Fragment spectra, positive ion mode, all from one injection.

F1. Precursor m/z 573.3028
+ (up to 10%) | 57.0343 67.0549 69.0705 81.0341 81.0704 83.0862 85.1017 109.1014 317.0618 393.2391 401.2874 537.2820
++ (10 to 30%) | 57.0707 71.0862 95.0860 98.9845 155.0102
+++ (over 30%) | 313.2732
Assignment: Likely the lipid LPI 16:0 (C25H49O12P, [M+H]+). Collision energy 27.5.
Assigned peaks: 57.0343 = C3H5O+; 57.0707 = C4H9+; 67.0549 = C5H7+; 69.0705 = C5H9+; 71.0862 = C5H11+; 81.0704 = C6H9+; 85.1017 = C6H13+; 95.0860 = C7H11+; 98.9845 = H4O4P+; 109.1014 = C8H13+; 155.0102 = C3H8O5P+; 313.2732 = C19H37O3+; 393.2391 = C19H38O6P+

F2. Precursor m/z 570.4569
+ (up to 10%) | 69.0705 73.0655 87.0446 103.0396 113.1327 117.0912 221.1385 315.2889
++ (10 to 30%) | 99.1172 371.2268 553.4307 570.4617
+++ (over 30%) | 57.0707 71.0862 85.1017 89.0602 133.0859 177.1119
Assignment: [M+NH4]+ of C29H60O9; a weak lead is CCCCCCCCCCCCCOCCOCCOCCOCCOCCOCCOCCOCCO or something close to it. Class: Organooxygen compounds. Collision energy 27.5.
Structure candidates for C29H60O9 [M+NH4]+, most likely first: CCCCCCCCCCCCCOCCOCCOCCOCCOCCOCCOCCOCCO (0.41); CC(C)CCCCCCCCCCOCCOCCOCCOCCOCCOCCOCCOCCO (0.10); something else (0.49)
Assigned peaks: 57.0707 = C4H9+; 69.0705 = C5H9+; 71.0862 = C5H11+; 73.0655 = C4H9O+; 85.1017 = C6H13+; 87.0446 = C4H7O2+; 89.0602 = C4H9O2+; 99.1172 = C7H15+; 103.0396 = C4H7O3+; 113.1327 = C8H17+; 117.0912 = C6H13O2+; 133.0859 = C6H13O3+; 177.1119 = C8H17O4+; 221.1385 = C10H21O5+; 371.2268 = C16H35O9+; 553.4307 = C29H61O9+ loss of NH3; 570.4617 = precursor

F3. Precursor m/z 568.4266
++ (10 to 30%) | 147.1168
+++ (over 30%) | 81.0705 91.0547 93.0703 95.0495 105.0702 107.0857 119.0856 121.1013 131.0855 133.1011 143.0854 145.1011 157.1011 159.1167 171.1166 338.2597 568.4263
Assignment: Small ions: 171.1166 C13H15+, 159.1167 C12H15+, 157.1011 C12H13+, 147.1168 C11H15+, 145.1011 C11H13+, 143.0854 C11H11+, 133.1011 C10H13+, 131.0855 C10H11+, 121.1013 C9H13+, 119.0856 C9H11+, 107.0857 C8H11+, 105.0702 C8H9+, 95.0495 C6H7O+, 93.0703 C7H9+, 91.0547 C7H7+, 81.0705 C6H9+. Possible markers: 91.0547 (benzyl or tropylium). Tentative formulas, best first: C36H59NO2P+ (score 0.12, explains 100%). Collision energy 27.5.

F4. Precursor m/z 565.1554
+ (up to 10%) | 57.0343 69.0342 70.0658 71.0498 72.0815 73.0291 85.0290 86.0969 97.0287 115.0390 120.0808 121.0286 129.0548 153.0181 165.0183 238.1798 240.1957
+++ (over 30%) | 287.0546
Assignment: [M+H]+ of C26H28O14; a weak lead is CC1OC(OC2C(Oc3c(-c4ccc(O)cc4)oc4cc(O)cc(O)c4c3=O)OCC(O)C2O)C(O)C(O)C1O or something close to it. Class: Flavonoids. Collision energy 27.5.
Structure candidates for C26H28O14 [M+H]+, most likely first: CC1OC(OC2C(Oc3c(-c4ccc(O)cc4)oc4cc(O)cc(O)c4c3=O)OCC(O)C2O)C(O)C(O)C1O (0.07); Artabotryside B, CC1OC(OC2C(Oc3c(-c4ccc(O)cc4)oc4cc(O)cc(O)c4c3=O)OC(CO)C2O)C(O)C(O)C1O (0.04); something else (0.89)
Assigned peaks: 71.0498 = C4H7O+; 73.0291 = C3H5O2+; 85.0290 = C4H5O2+; 287.0546 = C15H11O6+

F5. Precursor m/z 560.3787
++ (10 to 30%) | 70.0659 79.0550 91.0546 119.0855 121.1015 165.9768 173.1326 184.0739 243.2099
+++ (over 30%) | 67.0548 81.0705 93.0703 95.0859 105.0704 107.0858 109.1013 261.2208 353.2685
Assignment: Tentative formulas, best first: C29H54NO9+ (score 0.70, explains 96%). Under C29H54NO9+: fragment formulas: 353.2685 C21H37O4+, 261.2208 C18H29O+, 243.2099 C18H27+, 173.1326 C13H17+, 121.1015 C9H13+, 119.0855 C9H11+, 109.1013 C8H13+, 107.0858 C8H11+, 105.0704 C8H9+, 95.0859 C7H11+, 93.0703 C7H9+, 91.0546 C7H7+, 81.0705 C6H9+, 79.0550 C6H7+, 67.0548 C5H7+. Collision energy 27.5.

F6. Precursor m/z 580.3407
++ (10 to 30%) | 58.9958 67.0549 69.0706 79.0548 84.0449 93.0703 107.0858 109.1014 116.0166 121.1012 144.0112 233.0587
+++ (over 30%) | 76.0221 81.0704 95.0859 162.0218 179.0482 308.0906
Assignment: C30H50N3O6S+; most likely C30H49N3O6S as [M+H]+. No structure assigned. Class: Carboxylic acids and derivatives. Collision energy 27.5.
Structure candidates for C30H49N3O6S [M+H]+, most likely first: CC(C)=CCCC(C)=CCCC(C)=CCCC(C)=CCSCC(NC(=O)CCC(N)C(=O)O)C(=O)NCC(=O)O (0.47); CC(C)=CCCC(C)=CCCC(C)=CCCC(C)=CCNC(CCC(=O)NC(CS)C(=O)NCC(=O)O)C(=O)O (0.14); something else (0.39)
Assigned peaks: 58.9958 = C2H3S+; 67.0549 = C5H7+; 69.0706 = C5H9+; 76.0221 = C2H6NS+; 79.0548 = C6H7+; 81.0704 = C6H9+; 84.0449 = C4H6NO+; 93.0703 = C7H9+; 95.0859 = C7H11+; 107.0858 = C8H11+; 109.1014 = C8H13+; 116.0166 = C4H6NOS+; 121.1012 = C9H13+; 144.0112 = C5H6NO2S+; 162.0218 = C5H8NO3S+; 179.0482 = C5H11N2O3S+

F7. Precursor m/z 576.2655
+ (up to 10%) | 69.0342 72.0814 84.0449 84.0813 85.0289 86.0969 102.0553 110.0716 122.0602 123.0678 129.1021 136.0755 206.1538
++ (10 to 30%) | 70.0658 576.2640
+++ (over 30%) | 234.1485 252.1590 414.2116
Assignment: Tentative composition C26H42NO13+. Collision energy 27.5.
Assigned peaks: 70.0658 = C4H8N+; 72.0814 = C4H10N+; 84.0813 = C5H10N+; 85.0289 = C4H5O2+; 86.0969 = C5H12N+; 206.1538 = C13H20NO+; 234.1485 = C14H20NO2+; 252.1590 = C14H22NO3+; 414.2116 = C20H32NO8+; 576.2640 = precursor

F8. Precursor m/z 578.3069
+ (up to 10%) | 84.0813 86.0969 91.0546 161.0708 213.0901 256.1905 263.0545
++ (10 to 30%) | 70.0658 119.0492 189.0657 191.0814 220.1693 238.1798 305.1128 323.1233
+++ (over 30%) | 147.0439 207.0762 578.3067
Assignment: Small ions: 91.0546 C7H7+, 86.0969 C5H12N+, 84.0813 C5H10N+, 70.0658 C4H8N+. Possible markers: 70.0658 (proline immonium). Tentative formulas, best first: C29H44N3O9+ (score 0.29, explains 100%). Collision energy 27.5.

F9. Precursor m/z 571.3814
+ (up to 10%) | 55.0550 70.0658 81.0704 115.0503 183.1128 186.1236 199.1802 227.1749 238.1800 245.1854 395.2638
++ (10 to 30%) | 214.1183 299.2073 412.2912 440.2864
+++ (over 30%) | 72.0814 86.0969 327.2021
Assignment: Tentative composition C27H51N6O7+. Collision energy 27.5.
Assigned peaks: 55.0550 = C4H7+; 70.0658 = C4H8N+; 72.0814 = C4H10N+; 81.0704 = C6H9+; 86.0969 = C5H12N+; 115.0503 = C4H7N2O2+; 183.1128 = C9H15N2O2+; 186.1236 = C8H16N3O2+; 199.1802 = C11H23N2O+; 214.1183 = C9H16N3O3+; 227.1749 = C12H23N2O2+; 238.1800 = C14H24NO2+; 245.1854 = C12H25N2O3+; 299.2073 = C14H27N4O3+; 327.2021 = C15H27N4O4+; 412.2912 = C20H38N5O4+; 440.2864 = C21H38N5O5+

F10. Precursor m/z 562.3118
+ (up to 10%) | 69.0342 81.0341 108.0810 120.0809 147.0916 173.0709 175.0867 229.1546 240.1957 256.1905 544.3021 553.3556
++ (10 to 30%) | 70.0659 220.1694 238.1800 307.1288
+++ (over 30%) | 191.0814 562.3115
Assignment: Small ions: 81.0341 C5H5O+, 70.0659 C4H8N+. Possible markers: 70.0659 (proline immonium). Tentative formulas, best first: C29H44N3O8+ (score 0.33, explains 96%). Collision energy 27.5.

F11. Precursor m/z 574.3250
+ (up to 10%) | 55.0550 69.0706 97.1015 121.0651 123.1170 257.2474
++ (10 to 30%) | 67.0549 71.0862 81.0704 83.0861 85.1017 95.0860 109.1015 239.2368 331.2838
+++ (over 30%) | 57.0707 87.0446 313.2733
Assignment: Tentatively the lipid SQMG 16:0 (C25H48O11S, [M+NH4]+). Collision energy 27.5.
Assigned peaks: 55.0550 = C4H7+; 57.0707 = C4H9+; 67.0549 = C5H7+; 69.0706 = C5H9+; 71.0862 = C5H11+; 81.0704 = C6H9+; 83.0861 = C6H11+; 85.1017 = C6H13+; 87.0446 = C4H7O2+; 95.0860 = C7H11+; 97.1015 = C7H13+; 109.1015 = C8H13+; 121.0651 = C8H9O+; 123.1170 = C9H15+; 239.2368 = C16H31O+; 257.2474 = C16H33O2+; 313.2733 = C19H37O3+; 331.2838 = C19H39O4+

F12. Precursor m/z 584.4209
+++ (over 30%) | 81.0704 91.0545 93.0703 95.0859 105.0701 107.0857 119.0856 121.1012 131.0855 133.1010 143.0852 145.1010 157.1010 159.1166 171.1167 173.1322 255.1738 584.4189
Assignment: Small ions: 173.1322 C13H17+, 171.1167 C13H15+, 159.1166 C12H15+, 157.1010 C12H13+, 145.1010 C11H13+, 143.0852 C11H11+, 133.1010 C10H13+, 131.0855 C10H11+, 121.1012 C9H13+, 119.0856 C9H11+, 107.0857 C8H11+, 105.0701 C8H9+, 95.0859 C7H11+, 93.0703 C7H9+, 91.0545 C7H7+, 81.0704 C6H9+. Possible markers: 91.0545 (benzyl or tropylium). Tentative formulas, best first: C38H54N3O2+ (score 0.12, explains 100%). Collision energy 27.5.

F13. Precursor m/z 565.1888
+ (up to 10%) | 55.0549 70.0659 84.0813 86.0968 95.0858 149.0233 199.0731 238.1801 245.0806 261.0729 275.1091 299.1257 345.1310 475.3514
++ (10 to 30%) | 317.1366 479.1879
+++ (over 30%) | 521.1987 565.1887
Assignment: Precursor loses CO2 to 521.1987, C3H2O3 to 479.1879. Small ions: 86.0968 C5H12N+, 70.0659 C4H8N+. Collision energy 27.5.

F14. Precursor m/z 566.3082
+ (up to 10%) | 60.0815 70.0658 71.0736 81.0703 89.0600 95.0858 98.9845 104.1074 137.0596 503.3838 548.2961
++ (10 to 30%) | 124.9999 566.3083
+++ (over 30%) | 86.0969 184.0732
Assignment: Tentative formulas, best first: C26H49NO10P+ (score 0.61, explains 94%); C31H45NNaO7+ (score 0.34, explains 94%). Top candidate: [M+H]+ of C26H48NO10P. Under C26H49NO10P+: fragment formulas: 184.0732 C5H15NO4P+, 124.9999 C2H6O4P+, 86.0969 C5H12N+, 60.0815 C3H10N+. Collision energy 27.5.

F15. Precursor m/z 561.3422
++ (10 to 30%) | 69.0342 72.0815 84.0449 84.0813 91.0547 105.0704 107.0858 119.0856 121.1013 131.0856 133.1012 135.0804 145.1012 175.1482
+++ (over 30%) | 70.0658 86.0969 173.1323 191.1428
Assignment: Small ions: 173.1323 C13H17+, 145.1012 C11H13+, 133.1012 C10H13+, 131.0856 C10H11+, 121.1013 C9H13+, 119.0856 C9H11+, 107.0858 C8H11+, 105.0704 C8H9+, 91.0547 C7H7+, 86.0969 C5H12N+, 84.0813 C5H10N+, 84.0449 C4H6NO+, 72.0815 C4H10N+, 70.0658 C4H8N+, 69.0342 C4H5O+. Possible markers: 91.0547 (benzyl or tropylium), 86.0969 (leucine or isoleucine immonium), 84.0813 (lysine or pipecolate immonium). Collision energy 27.5.

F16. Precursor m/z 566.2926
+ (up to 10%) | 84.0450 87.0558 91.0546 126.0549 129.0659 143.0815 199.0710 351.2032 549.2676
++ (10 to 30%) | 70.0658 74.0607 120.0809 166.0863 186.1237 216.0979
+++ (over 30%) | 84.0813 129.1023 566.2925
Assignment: C25H40N7O8+; most likely C25H39N7O8 as [M+H]+. No structure assigned. Collision energy 27.5.
Structure candidates for C25H39N7O8 [M+H]+, most likely first: NCCCCC(NC(=O)C(Cc1ccccc1)NC(=O)C(N)CCC(N)=O)C(=O)NCC(=O)NC(CO)C(=O)O (in silico) (0.04); CC(NC(=O)C(N)CCCCN)C(=O)NCC(=O)NC(Cc1ccccc1)C(=O)NCC(=O)NC(CO)C(=O)O (0.04); CC(O)C(N)C(=O)NC(CC(N)=O)C(=O)NCC(=O)NC(CCCCN)C(=O)NC(Cc1ccccc1)C(=O)O (in silico) (0.03); something else (0.89)
Assigned peaks: 70.0658 = C4H8N+; 74.0607 = C3H8NO+; 84.0450 = C4H6NO+; 84.0813 = C5H10N+; 87.0558 = C3H7N2O+; 91.0546 = C7H7+; 120.0809 = C8H10N+; 126.0549 = C6H8NO2+; 129.0659 = C5H9N2O2+; 129.1023 = C6H13N2O+; 143.0815 = C6H11N2O2+; 166.0863 = C9H12NO2+; 186.1237 = C8H16N3O2+; 199.0710 = C8H11N2O4+; 216.0979 = C8H14N3O4+; 549.2676 = C25H37N6O8+ loss of NH3; 566.2925 = precursor

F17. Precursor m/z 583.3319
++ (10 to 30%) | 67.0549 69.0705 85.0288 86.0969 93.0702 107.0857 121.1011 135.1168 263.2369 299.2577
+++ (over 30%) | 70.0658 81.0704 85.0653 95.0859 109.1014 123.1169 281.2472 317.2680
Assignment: Small ions: 135.1168 C10H15+, 123.1169 C9H15+, 121.1011 C9H13+, 109.1014 C8H13+, 107.0857 C8H11+, 95.0859 C7H11+, 93.0702 C7H9+, 86.0969 C5H12N+, 85.0653 C5H9O+, 85.0288 C4H5O2+, 81.0704 C6H9+, 70.0658 C4H8N+, 69.0705 C5H9+, 67.0549 C5H7+. Possible markers: 86.0969 (leucine or isoleucine immonium), 70.0658 (proline immonium). Collision energy 27.5.

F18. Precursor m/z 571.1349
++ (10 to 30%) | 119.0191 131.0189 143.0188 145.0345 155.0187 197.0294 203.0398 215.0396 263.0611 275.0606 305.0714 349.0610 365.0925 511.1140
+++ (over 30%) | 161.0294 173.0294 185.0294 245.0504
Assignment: Precursor loses C2H4O2 to 511.1140. Collision energy 27.5.

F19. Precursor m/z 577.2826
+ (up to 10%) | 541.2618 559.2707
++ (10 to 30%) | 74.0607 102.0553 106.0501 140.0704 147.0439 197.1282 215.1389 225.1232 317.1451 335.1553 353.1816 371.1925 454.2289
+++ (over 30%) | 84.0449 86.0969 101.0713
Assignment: Tentative composition C23H41N6O11+. Collision energy 27.5.
Assigned peaks: 74.0607 = C3H8NO+; 84.0449 = C4H6NO+; 86.0969 = C5H12N+; 101.0713 = C4H9N2O+; 102.0553 = C4H8NO2+; 106.0501 = C3H8NO3+; 140.0704 = C7H10NO2+; 147.0439 = C9H7O2+; 197.1282 = C10H17N2O2+; 215.1389 = C10H19N2O3+; 225.1232 = C11H17N2O3+; 335.1553 = C12H23N4O7+; 541.2618 = C23H37N6O9+ loss of 2 H2O; 559.2707 = C23H39N6O10+ loss of H2O

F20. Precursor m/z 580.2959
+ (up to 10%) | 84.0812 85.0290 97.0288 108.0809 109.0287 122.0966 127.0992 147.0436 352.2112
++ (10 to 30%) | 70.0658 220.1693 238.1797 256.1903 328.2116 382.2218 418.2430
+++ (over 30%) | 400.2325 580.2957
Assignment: C26H46NO13+; most likely C26H45NO13 as [M+H]+. No structure assigned. Collision energy 27.5.
Assigned peaks: 70.0658 = C4H8N+; 84.0812 = C5H10N+; 85.0290 = C4H5O2+; 97.0288 = C5H5O2+; 108.0809 = C7H10N+; 109.0287 = C6H5O2+; 122.0966 = C8H12N+; 147.0436 = C9H7O2+; 220.1693 = C14H22NO+; 238.1797 = C14H24NO2+; 256.1903 = C14H26NO3+; 328.2116 = C17H30NO5+; 352.2112 = C19H30NO5+; 382.2218 = C20H32NO6+; 400.2325 = C20H34NO7+; 418.2430 = C20H36NO8+; 580.2957 = precursor

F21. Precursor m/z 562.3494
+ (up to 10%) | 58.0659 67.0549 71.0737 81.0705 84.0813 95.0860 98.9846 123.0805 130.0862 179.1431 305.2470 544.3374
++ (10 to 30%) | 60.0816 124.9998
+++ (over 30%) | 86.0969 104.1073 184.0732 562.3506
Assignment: Likely the lipid PC 20:2 (C28H52NO8P, [M+H]+). Collision energy 27.5.
Assigned peaks: 60.0816 = C3H10N+; 84.0813 = C5H10N+; 86.0969 = C5H12N+; 104.1073 = C5H14NO+; 124.9998 = C2H6O4P+; 130.0862 = C6H12NO2+; 184.0732 = C5H15NO4P+; 562.3506 = precursor

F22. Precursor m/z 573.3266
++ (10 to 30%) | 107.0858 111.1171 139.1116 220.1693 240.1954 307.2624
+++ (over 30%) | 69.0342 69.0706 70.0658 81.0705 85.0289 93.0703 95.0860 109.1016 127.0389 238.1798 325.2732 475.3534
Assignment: Small ions: 111.1171 C8H15+, 109.1016 C8H13+, 107.0858 C8H11+, 95.0860 C7H11+, 93.0703 C7H9+, 85.0289 C4H5O2+, 81.0705 C6H9+, 70.0658 C4H8N+, 69.0706 C5H9+, 69.0342 C4H5O+. Possible markers: 70.0658 (proline immonium). Collision energy 27.5.

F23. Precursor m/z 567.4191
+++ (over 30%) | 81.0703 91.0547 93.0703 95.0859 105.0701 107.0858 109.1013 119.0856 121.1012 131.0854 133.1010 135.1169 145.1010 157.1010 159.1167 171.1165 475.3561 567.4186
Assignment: C40H55O2+; most likely C40H54O2 as [M+H]+. No structure assigned. Class: Prenol lipids. Collision energy 27.5.
Structure candidates for C40H54O2 [M+H]+, most likely first: Diatoxanthin, CC(C#CC1=C(C)CC(O)CC1(C)C)=CC=CC(C)=CC=CC=C(C)C=CC=C(C)C=CC1=C(C)CC(O)CC1(C)C (0.11); something else (0.89)
Assigned peaks: 81.0703 = C6H9+; 91.0547 = C7H7+; 93.0703 = C7H9+; 95.0859 = C7H11+; 105.0701 = C8H9+; 107.0858 = C8H11+; 109.1013 = C8H13+; 119.0856 = C9H11+; 121.1012 = C9H13+; 131.0854 = C10H11+; 133.1010 = C10H13+; 135.1169 = C10H15+; 145.1010 = C11H13+; 157.1010 = C12H13+; 159.1167 = C12H15+; 171.1165 = C13H15+; 475.3561 = C33H47O2+ loss of C7H8; 567.4186 = precursor

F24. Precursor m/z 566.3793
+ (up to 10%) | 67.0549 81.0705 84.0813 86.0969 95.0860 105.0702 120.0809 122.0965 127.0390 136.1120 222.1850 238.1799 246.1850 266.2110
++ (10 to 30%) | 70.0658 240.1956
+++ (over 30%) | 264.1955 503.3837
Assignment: Small ions: 136.1120 C9H14N+, 122.0965 C8H12N+, 120.0809 C8H10N+, 95.0860 C7H11+, 86.0969 C5H12N+, 81.0705 C6H9+, 70.0658 C4H8N+, 67.0549 C5H7+. Tentative formulas, best first: C30H52N3O7+ (score 0.33, explains 100%); C28H57NO8P+ (score 0.12, explains 100%). Collision energy 27.5.

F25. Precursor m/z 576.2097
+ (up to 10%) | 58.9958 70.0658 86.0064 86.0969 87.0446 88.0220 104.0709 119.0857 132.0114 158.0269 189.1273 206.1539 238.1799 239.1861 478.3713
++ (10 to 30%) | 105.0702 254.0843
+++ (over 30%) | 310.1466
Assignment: Small ions: 105.0702 C8H9+, 104.0709 C4H10NO2+, 87.0446 C4H7O2+, 70.0658 C4H8N+. Collision energy 27.5.

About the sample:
Species named by the depositors: Carica papaya
Acquired on: Q Exactive
Dataset: Reference metabolome of Carica papaya, several tissues, redundant spectra removed
